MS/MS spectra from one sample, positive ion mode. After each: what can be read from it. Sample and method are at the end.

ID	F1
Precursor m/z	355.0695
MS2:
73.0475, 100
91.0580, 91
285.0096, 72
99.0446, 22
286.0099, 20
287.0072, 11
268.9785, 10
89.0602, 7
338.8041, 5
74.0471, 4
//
Likely siloxane background ion. Eluted at 238 s.

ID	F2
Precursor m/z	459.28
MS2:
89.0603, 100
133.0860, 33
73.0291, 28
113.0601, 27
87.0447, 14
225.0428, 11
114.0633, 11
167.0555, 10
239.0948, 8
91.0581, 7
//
Small ions: 113.0601 C6H9O2+, 89.0603 C4H9O2+, 87.0447 C4H7O2+, 73.0291 C3H5O2+. No confident formula. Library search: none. Eluted at 238 s.

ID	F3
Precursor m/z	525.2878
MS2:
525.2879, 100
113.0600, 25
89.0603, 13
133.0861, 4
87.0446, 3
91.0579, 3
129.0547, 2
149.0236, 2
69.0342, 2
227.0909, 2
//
Small ions: 113.0600 C6H9O2+, 89.0603 C4H9O2+, 87.0446 C4H7O2+, 69.0342 C4H5O+. No confident formula. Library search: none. Eluted at 239 s.

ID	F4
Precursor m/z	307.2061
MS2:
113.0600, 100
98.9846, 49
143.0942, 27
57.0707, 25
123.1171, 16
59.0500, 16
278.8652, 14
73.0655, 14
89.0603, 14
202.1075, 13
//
Small ions: 123.1171 C9H15+, 89.0603 C4H9O2+, 73.0655 C4H9O+, 59.0500 C3H7O+. No confident formula. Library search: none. Eluted at 240 s.

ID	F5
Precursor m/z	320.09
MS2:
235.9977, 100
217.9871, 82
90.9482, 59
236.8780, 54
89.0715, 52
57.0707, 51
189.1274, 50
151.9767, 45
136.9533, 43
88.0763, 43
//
Likely iron adduct ion: FeC10H22N3O5+. Eluted at 240 s.

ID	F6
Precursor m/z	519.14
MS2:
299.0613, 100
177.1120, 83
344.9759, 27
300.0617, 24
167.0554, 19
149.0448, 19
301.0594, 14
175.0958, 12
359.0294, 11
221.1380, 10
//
Likely siloxane background ion. Eluted at 241 s.

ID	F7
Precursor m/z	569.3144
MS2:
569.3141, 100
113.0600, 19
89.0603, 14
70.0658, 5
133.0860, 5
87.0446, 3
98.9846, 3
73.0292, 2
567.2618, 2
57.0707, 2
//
Small ions: 113.0600 C6H9O2+, 89.0603 C4H9O2+, 87.0446 C4H7O2+, 73.0292 C3H5O2+, 70.0658 C4H8N+, 57.0707 C4H9+. No confident formula. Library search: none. Eluted at 243 s.

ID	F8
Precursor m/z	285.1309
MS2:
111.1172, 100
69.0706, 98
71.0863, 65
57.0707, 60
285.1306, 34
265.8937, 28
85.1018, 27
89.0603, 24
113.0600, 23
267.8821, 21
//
Small ions: 113.0600 C6H9O2+, 111.1172 C8H15+, 89.0603 C4H9O2+, 85.1018 C6H13+, 71.0863 C5H11+, 69.0706 C5H9+, 57.0707 C4H9+. No confident formula. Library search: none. Eluted at 243 s.

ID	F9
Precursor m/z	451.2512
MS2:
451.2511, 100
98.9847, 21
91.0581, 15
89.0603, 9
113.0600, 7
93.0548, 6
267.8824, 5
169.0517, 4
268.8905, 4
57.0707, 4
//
Small ions: 169.0517 C9H5N4+, 113.0600 C6H9O2+, 93.0548 C3H9O3+, 89.0603 C4H9O2+. No confident formula. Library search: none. Eluted at 244 s.

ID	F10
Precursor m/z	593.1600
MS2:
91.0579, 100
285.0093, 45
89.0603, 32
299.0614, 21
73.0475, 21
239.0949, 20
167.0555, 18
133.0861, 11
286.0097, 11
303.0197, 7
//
Small ions: 133.0861 C6H13O3+, 89.0603 C4H9O2+. No confident formula. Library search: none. Eluted at 244 s.

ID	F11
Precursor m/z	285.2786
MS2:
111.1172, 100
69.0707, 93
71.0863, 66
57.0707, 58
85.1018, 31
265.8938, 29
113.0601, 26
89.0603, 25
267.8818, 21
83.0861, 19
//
Small ions: 111.1172 C8H15+, 89.0603 C4H9O2+, 85.1018 C6H13+, 83.0861 C6H11+, 71.0863 C5H11+, 69.0707 C5H9+, 57.0707 C4H9+. No confident formula. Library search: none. Eluted at 245 s.

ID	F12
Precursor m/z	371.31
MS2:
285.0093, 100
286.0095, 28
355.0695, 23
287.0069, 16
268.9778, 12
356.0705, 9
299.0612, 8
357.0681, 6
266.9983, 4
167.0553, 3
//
Likely siloxane background ion. Eluted at 245 s.

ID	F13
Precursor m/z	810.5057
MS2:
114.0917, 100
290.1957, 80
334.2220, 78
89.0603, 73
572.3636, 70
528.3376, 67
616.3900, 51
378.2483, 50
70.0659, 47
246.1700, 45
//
Small ions: 114.0917 C6H12NO+, 89.0603 C4H9O2+, 70.0659 C4H8N+. No confident formula. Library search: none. Eluted at 246 s.

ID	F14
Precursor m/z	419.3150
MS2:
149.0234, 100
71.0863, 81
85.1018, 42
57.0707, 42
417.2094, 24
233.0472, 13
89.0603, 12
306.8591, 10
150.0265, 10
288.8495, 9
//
Small ions: 89.0603 C4H9O2+, 85.1018 C6H13+, 71.0863 C5H11+. No confident formula. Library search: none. Eluted at 246 s.

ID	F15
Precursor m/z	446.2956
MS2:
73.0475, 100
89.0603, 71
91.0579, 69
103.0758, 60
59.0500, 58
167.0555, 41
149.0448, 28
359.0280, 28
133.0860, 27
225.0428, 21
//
Small ions: 103.0758 C5H11O2+, 89.0603 C4H9O2+, 59.0500 C3H7O+. No confident formula. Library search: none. Eluted at 247 s.

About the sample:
Organism: Theonella swinhoei
Acquired on: Q Exactive
Preparation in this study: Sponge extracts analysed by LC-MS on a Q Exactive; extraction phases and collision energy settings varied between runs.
Project: Theonella swinhoei (white chemotype)
